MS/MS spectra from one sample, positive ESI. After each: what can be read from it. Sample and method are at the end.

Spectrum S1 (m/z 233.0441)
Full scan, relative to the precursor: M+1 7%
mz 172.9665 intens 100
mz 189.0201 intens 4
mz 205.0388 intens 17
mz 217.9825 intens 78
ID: Reads as inorganic or metal-containing ion. (p = 0.65). It comes off at 5171 s. Collision energy 35.

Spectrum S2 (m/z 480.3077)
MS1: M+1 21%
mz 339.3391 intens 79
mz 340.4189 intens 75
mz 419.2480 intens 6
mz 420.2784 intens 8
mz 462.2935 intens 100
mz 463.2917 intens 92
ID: Ion formula C23H47NO7P+; adduct and structure open. This scan alone may not settle the call. Much of the strong signal is not assigned to this ion. It comes off at 5172 s. Collision energy 35.

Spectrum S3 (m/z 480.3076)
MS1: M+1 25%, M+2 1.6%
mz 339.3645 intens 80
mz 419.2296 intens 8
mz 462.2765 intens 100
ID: Ion formula C23H47NO7P+; adduct and structure open. This scan alone may not settle the call. It comes off at 5172 s. Collision energy 35.

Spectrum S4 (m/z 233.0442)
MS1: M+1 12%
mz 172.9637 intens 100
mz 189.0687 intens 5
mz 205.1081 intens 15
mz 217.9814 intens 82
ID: Reads as inorganic or metal-containing ion. This scan alone may not settle the call. (p = 0.78). It comes off at 5173 s. Collision energy 35.

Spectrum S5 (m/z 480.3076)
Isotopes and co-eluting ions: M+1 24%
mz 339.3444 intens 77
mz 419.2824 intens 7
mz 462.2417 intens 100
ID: Ion formula C23H47NO7P+; adduct and structure open. This scan alone may not settle the call. Much of the strong signal is not assigned to this ion. It comes off at 5174 s. Collision energy 35.

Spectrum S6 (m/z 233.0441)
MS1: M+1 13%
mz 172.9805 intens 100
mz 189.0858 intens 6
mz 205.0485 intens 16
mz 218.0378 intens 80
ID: Reads as inorganic or metal-containing ion. This scan alone may not settle the call. (p = 0.78). It comes off at 5175 s. Collision energy 35.

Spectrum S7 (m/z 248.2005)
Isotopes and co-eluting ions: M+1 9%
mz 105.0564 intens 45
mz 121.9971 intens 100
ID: Best ion formula, uncertain: C16H26NO+. This scan alone may not settle the call. Much of the strong signal is not assigned to this ion. It comes off at 5175 s. Collision energy 35.

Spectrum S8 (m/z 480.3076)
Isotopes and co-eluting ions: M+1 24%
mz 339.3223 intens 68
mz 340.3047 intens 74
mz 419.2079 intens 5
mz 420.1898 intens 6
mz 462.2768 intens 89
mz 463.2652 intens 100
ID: Ion formula C23H47NO7P+; adduct and structure open. This scan alone may not settle the call. It comes off at 5175 s. Collision energy 35.

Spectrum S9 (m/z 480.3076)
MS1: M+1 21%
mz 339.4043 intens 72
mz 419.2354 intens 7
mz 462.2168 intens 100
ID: Ion formula C23H47NO7P+; adduct and structure open. This scan alone may not settle the call. Much of the strong signal is not assigned to this ion. It comes off at 5176 s. Collision energy 35.

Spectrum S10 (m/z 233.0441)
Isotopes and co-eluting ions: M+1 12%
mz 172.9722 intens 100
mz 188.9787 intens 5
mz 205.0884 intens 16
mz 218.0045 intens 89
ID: Reads as inorganic or metal-containing ion. This scan alone may not settle the call. (p = 0.78). It comes off at 5176 s. Collision energy 35.

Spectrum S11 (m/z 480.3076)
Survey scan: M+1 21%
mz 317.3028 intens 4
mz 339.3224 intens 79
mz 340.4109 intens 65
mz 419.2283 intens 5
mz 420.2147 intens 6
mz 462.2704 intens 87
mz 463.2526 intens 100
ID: Ion formula C23H47NO7P+; adduct and structure open. This scan alone may not settle the call. It comes off at 5177 s. Collision energy 35.

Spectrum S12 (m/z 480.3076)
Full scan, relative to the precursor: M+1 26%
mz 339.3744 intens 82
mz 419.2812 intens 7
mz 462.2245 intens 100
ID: Ion formula C23H47NO7P+; adduct and structure open. This scan alone may not settle the call. Much of the strong signal is not assigned to this ion. It comes off at 5177 s. Collision energy 35.

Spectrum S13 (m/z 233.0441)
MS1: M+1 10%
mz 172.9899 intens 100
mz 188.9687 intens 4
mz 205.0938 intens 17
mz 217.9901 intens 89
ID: Reads as inorganic or metal-containing ion. This scan alone may not settle the call. (p = 0.78). It comes off at 5178 s. Collision energy 35.

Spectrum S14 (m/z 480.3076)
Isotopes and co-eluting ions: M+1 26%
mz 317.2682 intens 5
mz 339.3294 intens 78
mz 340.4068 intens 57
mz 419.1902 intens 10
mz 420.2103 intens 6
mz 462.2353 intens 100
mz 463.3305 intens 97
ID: Ion formula C23H47NO7P+; adduct and structure open. This scan alone may not settle the call. Much of the strong signal is not assigned to this ion. It comes off at 5178 s. Collision energy 35.

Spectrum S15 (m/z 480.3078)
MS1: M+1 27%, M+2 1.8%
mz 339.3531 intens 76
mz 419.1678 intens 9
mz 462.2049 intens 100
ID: Ion formula C23H47NO7P+; adduct and structure open. This scan alone may not settle the call. Much of the strong signal is not assigned to this ion. It comes off at 5179 s. Collision energy 35.

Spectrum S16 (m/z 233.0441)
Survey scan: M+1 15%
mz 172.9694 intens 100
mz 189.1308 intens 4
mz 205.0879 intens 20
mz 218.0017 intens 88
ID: Reads as inorganic or metal-containing ion. This scan alone may not settle the call. (p = 0.78). It comes off at 5180 s. Collision energy 35.

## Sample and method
Listed for the study as a whole: Petroselinum crispum, blank sample
Mass spectrometer: LTQ-FT (Thermo Fisher Scientific)
Sample metadata: tissue: shoot; treatment: cultivation shelf grown, 34S labeled; organism: Petroselinum crispum; cultivar: Paramount
Title: LC-MS analysis of parsley
Repository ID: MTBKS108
